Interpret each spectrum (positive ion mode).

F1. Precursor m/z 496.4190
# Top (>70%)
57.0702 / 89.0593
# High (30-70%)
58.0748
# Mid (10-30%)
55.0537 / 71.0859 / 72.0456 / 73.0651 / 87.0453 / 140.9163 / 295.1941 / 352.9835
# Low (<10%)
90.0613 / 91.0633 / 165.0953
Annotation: Best ion formula, uncertain: C26H58NO7+. Confidence 0.53. Retention 12.7 min.
Peak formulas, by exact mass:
  m/z 73.0651 C4H9O+
  m/z 71.0859 C5H11+
  m/z 57.0702 C4H9+
  m/z 55.0537 C4H7+
Ranked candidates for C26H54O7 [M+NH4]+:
  3,6,9,12,15,18-Hexaoxadotriacontan-1-ol, CCCCCCCCCCCCCCOCCOCCOCCOCCOCCOCCO: 43%
  other: 57%

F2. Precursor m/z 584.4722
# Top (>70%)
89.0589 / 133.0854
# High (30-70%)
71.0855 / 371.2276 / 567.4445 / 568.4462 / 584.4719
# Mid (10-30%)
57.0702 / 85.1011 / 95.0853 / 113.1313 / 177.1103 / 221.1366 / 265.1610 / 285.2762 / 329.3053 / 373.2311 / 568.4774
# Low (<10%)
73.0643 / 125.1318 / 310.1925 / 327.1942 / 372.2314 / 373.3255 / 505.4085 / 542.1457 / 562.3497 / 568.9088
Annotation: [M+NH4]+ of C30H62O9; a weak lead is CCCCCCCCCCCCCCOCCOCCOCCOCCOCCOCCOCCOCCO or something close to it. Confidence 0.65. Retention 12.6 min.
Peak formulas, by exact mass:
  m/z 584.4719 C30H66NO9+ (precursor)
  m/z 567.4445 C30H63O9+ (NH3 lost)
  m/z 505.4085 C28H57O7+ (C2H9NO2 lost)
  m/z 371.2276 C16H35O9+
  m/z 221.1366 C10H21O5+
  m/z 133.0854 C6H13O3+
  m/z 125.1318 C9H17+
  m/z 95.0853 C7H11+
  m/z 89.0589 C4H9O2+
  m/z 85.1011 C6H13+
  m/z 73.0643 C4H9O+
  m/z 71.0855 C5H11+
  m/z 57.0702 C4H9+
Ranked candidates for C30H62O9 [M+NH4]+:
  CCCCCCCCCCCCCCOCCOCCOCCOCCOCCOCCOCCOCCO: 65%
  other: 35%

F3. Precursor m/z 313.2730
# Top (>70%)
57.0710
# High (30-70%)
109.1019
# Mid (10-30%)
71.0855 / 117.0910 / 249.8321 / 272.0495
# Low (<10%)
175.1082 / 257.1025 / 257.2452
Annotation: Best ion formula, uncertain: C19H37O3+. May be an in-source fragment. Retention 12.7 min.

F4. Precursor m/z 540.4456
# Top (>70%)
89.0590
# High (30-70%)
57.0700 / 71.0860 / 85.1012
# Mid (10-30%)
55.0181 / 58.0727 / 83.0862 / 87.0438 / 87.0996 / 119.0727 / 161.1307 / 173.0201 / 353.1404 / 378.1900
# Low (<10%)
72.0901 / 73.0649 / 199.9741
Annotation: Best ion formula, uncertain: C28H62NO8+. Confidence 0.81. Retention 12.7 min.
Peak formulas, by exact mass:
  m/z 87.0438 C4H7O2+
  m/z 85.1012 C6H13+
  m/z 83.0862 C6H11+
  m/z 73.0649 C4H9O+
  m/z 71.0860 C5H11+
  m/z 57.0700 C4H9+
  m/z 55.0181 C3H3O+

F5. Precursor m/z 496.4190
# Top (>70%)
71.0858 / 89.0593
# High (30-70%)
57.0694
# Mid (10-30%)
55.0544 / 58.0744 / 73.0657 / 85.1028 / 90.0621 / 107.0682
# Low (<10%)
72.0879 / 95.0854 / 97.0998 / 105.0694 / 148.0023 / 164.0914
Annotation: Ion C26H58NO7+, likely [M+NH4]+ of C26H54O7; structure open. Confidence 0.85. Retention 12.7 min.
Peak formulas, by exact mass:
  m/z 164.0914 C6H14NO4+
  m/z 105.0694 C8H9+
  m/z 95.0854 C7H11+
  m/z 73.0657 C4H9O+
  m/z 71.0858 C5H11+
  m/z 57.0694 C4H9+
  m/z 55.0544 C4H7+
Ranked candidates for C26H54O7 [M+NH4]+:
  3,6,9,12,15,18-Hexaoxadotriacontan-1-ol, CCCCCCCCCCCCCCOCCOCCOCCOCCOCCOCCO: 46%
  CCCCCCCCCCOCCOCCOCCOCCOCCOCCOCCCC: 3%
  CCCCCCCOCCOCCOCCOCCOCCOCCOCCCCCCC: 3%
  other: 48%

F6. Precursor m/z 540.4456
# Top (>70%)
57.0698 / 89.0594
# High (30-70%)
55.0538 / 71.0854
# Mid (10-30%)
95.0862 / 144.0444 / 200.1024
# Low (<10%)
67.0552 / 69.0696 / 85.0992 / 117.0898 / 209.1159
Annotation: [M+NH4]+ of C28H58O8; a weak lead is CCCCCCCCCCCCCCOCCOCCOCCOCCOCCOCCOCCO or something close to it. Confidence 0.51. Retention 12.6 min.
Peak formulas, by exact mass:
  m/z 209.1159 C12H17O3+
  m/z 95.0862 C7H11+
  m/z 71.0854 C5H11+
  m/z 69.0696 C5H9+
  m/z 57.0698 C4H9+
  m/z 55.0538 C4H7+
Ranked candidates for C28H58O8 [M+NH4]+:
  CCCCCCCCCCCCCCOCCOCCOCCOCCOCCOCCOCCO: 42%
  other: 58%

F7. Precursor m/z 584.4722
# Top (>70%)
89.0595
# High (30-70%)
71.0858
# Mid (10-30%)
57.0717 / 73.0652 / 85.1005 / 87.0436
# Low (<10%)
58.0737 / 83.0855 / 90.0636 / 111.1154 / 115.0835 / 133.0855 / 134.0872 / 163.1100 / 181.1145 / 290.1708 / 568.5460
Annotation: [M+NH4]+ of C30H62O9; a weak lead is CCCCCCCCCCCCCCOCCOCCOCCOCCOCCOCCOCCOCCO or something close to it. Confidence 0.57. Retention 12.7 min.
Peak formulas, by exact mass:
  m/z 133.0855 C6H13O3+
  m/z 89.0595 C4H9O2+
  m/z 87.0436 C4H7O2+
  m/z 85.1005 C6H13+
  m/z 83.0855 C6H11+
  m/z 73.0652 C4H9O+
  m/z 71.0858 C5H11+
Ranked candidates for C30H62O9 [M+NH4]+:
  CCCCCCCCCCCCCCOCCOCCOCCOCCOCCOCCOCCOCCO: 57%
  other: 43%

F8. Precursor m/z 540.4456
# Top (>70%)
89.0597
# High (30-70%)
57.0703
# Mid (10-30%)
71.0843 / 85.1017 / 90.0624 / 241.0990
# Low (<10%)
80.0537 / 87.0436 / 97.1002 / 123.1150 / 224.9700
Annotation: [M+NH4]+ of C28H58O8; probably CCCCCCCCCCCCCCOCCOCCOCCOCCOCCOCCOCCO or a near isomer. Confidence 0.70. Retention 12.7 min.
Peak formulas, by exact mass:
  m/z 97.1002 C7H13+
  m/z 87.0436 C4H7O2+
  m/z 85.1017 C6H13+
  m/z 57.0703 C4H9+
Ranked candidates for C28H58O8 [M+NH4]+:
  CCCCCCCCCCCCCCOCCOCCOCCOCCOCCOCCOCCO: 70%
  CCCCCCCCCCOCCOCCOCCOCCOCCOCCOCCOCCCC: 4%
  other: 26%

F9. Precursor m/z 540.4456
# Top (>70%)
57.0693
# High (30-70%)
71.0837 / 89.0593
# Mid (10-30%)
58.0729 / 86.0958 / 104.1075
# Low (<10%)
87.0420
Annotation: Best ion formula, uncertain: C28H62NO8+. Confidence 0.84. Retention 12.7 min.
Peak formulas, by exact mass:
  m/z 57.0693 C4H9+

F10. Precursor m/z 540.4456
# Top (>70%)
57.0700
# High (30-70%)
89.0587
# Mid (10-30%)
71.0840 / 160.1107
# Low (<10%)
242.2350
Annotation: [M+NH4]+ of C28H58O8; a weak lead is CCCCCCCCCCCCCCOCCOCCOCCOCCOCCOCCOCCO or something close to it. Likely class: Organooxygen compounds. Confidence 0.51. Retention 12.7 min.
Peak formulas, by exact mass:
  m/z 57.0700 C4H9+
Ranked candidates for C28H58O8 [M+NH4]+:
  CCCCCCCCCCCCCCOCCOCCOCCOCCOCCOCCOCCO: 42%
  other: 58%

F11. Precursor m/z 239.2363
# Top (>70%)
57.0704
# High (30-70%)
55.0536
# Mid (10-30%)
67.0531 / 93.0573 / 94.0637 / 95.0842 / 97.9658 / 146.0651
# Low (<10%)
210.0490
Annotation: Composition C16H31O+; not identified further. This scan alone may not settle the call. Confidence 0.98. Retention 12.6 min.
Peak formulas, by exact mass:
  m/z 57.0704 C4H9+ (C12H22O lost)
  m/z 55.0536 C4H7+ (C12H24O lost)
Ranked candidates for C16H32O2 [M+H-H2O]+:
  Palmitic acid, CCCCCCCCCCCCCCCC(=O)O: 12%
  CCCCCCCCCCCC(=O)CCC(C)O (in silico): 6%
  1-hydroxyhexadecan-4-one, CCCCCCCCCCCCC(=O)CCCO: 6%
  1-hydroxyhexadecan-5-one, CCCCCCCCCCCC(=O)CCCCO: 5%
  CCCCCCCCCCCCC(=O)CC(C)O (in silico): 3%
  other: 68%

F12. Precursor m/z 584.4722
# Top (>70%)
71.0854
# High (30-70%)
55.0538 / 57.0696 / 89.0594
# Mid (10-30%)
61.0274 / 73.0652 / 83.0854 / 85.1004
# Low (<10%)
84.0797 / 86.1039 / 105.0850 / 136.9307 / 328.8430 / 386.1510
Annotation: Ion C30H66NO9+, likely [M+NH4]+ of C30H62O9; structure open. Confidence 0.84. Retention 12.6 min.
Peak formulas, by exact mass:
  m/z 89.0594 C4H9O2+
  m/z 85.1004 C6H13+
  m/z 83.0854 C6H11+
  m/z 73.0652 C4H9O+
  m/z 71.0854 C5H11+
  m/z 61.0274 C2H5O2+
  m/z 57.0696 C4H9+
  m/z 55.0538 C4H7+
Ranked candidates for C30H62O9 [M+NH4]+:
  CCCCCCCCCCCCCCOCCOCCOCCOCCOCCOCCOCCOCCO: 49%
  CCCCCCCCCCCCOCCOCCOCCOCCOCCOCCOCCOCCOCC: 6%
  CCCCCCCCCCCCOCC(C)OCC(C)OCCOCCOCCOCCOCCOCCO: 4%
  other: 41%

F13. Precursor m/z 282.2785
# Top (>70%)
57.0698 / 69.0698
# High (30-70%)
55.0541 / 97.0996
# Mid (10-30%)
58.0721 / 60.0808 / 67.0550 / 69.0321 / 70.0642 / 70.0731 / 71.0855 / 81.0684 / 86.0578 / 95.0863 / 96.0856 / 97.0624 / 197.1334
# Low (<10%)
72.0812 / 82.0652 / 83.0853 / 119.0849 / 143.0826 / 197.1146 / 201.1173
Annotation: Ion C18H36NO+, likely [M+H]+ of C18H35NO; structure open. Confidence 0.73. Retention 12.6 min.
Peak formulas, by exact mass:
  m/z 119.0849 C9H11+ (C9H25NO lost)
  m/z 95.0863 C7H11+ (C11H25NO lost)
  m/z 83.0853 C6H11+ (C12H25NO lost)
  m/z 82.0652 C5H8N+
  m/z 72.0812 C4H10N+
  m/z 71.0855 C5H11+
  m/z 70.0642 C4H8N+
  m/z 69.0698 C5H9+
  m/z 67.0550 C5H7+
  m/z 60.0808 C3H10N+
  m/z 57.0698 C4H9+
  m/z 55.0541 C4H7+

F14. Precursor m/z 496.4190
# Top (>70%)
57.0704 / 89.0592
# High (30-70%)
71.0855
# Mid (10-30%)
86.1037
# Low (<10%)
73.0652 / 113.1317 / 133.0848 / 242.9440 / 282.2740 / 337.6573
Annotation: [M+NH4]+ of C26H54O7; a weak lead is 3,6,9,12,15,18-Hexaoxadotriacontan-1-ol, CCCCCCCCCCCCCCOCCOCCOCCOCCOCCOCCO or something close to it. Likely class: Organooxygen compounds. Confidence 0.54. Retention 12.7 min.
Peak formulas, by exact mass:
  m/z 113.1317 C8H17+
  m/z 73.0652 C4H9O+
  m/z 71.0855 C5H11+
  m/z 57.0704 C4H9+
Ranked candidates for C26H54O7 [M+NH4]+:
  3,6,9,12,15,18-Hexaoxadotriacontan-1-ol, CCCCCCCCCCCCCCOCCOCCOCCOCCOCCOCCO: 54%
  other: 46%

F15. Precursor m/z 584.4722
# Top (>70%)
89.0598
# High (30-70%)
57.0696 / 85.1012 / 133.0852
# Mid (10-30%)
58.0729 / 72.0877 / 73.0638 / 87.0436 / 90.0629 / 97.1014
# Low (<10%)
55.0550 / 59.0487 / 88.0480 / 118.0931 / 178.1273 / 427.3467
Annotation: [M+NH4]+ of C30H62O9; a weak lead is CCCCCCCCCCCCCCOCCOCCOCCOCCOCCOCCOCCOCCO or something close to it. Likely class: Organooxygen compounds. Confidence 0.57. Retention 12.6 min.
Peak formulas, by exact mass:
  m/z 133.0852 C6H13O3+
  m/z 97.1014 C7H13+
  m/z 89.0598 C4H9O2+
  m/z 87.0436 C4H7O2+
  m/z 85.1012 C6H13+
  m/z 73.0638 C4H9O+
  m/z 59.0487 C3H7O+
  m/z 57.0696 C4H9+
  m/z 55.0550 C4H7+
Ranked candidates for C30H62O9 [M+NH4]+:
  CCCCCCCCCCCCCCOCCOCCOCCOCCOCCOCCOCCOCCO: 57%
  other: 43%

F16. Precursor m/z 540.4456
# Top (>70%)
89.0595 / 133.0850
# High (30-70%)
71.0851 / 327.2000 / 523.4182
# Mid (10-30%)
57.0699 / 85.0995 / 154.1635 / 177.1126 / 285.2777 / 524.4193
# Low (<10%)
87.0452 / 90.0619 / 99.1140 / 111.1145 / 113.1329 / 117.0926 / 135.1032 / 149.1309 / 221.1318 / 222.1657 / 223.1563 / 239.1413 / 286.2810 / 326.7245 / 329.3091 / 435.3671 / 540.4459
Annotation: [M+NH4]+ of C28H58O8; a weak lead is CCCCCCCCCCCCCCOCCOCCOCCOCCOCCOCCOCCO or something close to it. Confidence 0.55. Retention 12.7 min.
Peak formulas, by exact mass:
  m/z 540.4459 C28H62NO8+ (precursor)
  m/z 523.4182 C28H59O8+ (NH3 lost)
  m/z 435.3671 C24H51O6+ (C4H11NO2 lost)
  m/z 327.2000 C14H31O8+
  m/z 285.2777 C18H37O2+
  m/z 113.1329 C8H17+
  m/z 71.0851 C5H11+
  m/z 57.0699 C4H9+
Ranked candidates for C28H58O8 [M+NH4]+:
  CCCCCCCCCCCCCCOCCOCCOCCOCCOCCOCCOCCO: 55%
  other: 45%

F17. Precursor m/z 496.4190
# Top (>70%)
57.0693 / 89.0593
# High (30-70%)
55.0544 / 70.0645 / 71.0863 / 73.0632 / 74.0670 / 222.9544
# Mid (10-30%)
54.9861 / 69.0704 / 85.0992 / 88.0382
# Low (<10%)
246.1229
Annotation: Best ion formula, uncertain: C26H58NO7+. Confidence 0.62. Retention 12.7 min.
Peak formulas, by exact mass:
  m/z 71.0863 C5H11+
  m/z 69.0704 C5H9+
  m/z 57.0693 C4H9+
  m/z 55.0544 C4H7+

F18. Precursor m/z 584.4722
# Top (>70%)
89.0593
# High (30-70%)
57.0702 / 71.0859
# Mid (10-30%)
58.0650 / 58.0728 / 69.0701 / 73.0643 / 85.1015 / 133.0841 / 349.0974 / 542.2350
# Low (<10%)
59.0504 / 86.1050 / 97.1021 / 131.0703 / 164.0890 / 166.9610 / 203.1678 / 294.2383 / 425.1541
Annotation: [M+NH4]+ of C30H62O9; a weak lead is CCCCCCCCCCCCCCOCCOCCOCCOCCOCCOCCOCCOCCO or something close to it. Confidence 0.57. Retention 12.6 min.
Peak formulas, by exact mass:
  m/z 131.0703 C6H11O3+
  m/z 89.0593 C4H9O2+
  m/z 85.1015 C6H13+
  m/z 73.0643 C4H9O+
  m/z 71.0859 C5H11+
  m/z 69.0701 C5H9+
  m/z 57.0702 C4H9+
Ranked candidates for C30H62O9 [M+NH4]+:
  CCCCCCCCCCCCCCOCCOCCOCCOCCOCCOCCOCCOCCO: 57%
  other: 43%

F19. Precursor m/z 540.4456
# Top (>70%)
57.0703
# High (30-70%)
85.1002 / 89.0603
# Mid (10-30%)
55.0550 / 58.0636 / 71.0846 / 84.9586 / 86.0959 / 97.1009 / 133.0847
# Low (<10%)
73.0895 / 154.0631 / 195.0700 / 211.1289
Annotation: [M+NH4]+ of C28H58O8; probably CCCCCCCCCCCCCCOCCOCCOCCOCCOCCOCCOCCO or a near isomer. Confidence 0.70. Retention 12.6 min.
Peak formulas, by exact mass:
  m/z 97.1009 C7H13+
  m/z 85.1002 C6H13+
  m/z 71.0846 C5H11+
  m/z 57.0703 C4H9+
  m/z 55.0550 C4H7+
Ranked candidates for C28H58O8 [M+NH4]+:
  CCCCCCCCCCCCCCOCCOCCOCCOCCOCCOCCOCCO: 70%
  other: 30%

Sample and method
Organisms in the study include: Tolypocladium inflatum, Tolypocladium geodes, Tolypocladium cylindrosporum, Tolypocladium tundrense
Acquired on: 6545 Q-TOF LC/MS
Preparation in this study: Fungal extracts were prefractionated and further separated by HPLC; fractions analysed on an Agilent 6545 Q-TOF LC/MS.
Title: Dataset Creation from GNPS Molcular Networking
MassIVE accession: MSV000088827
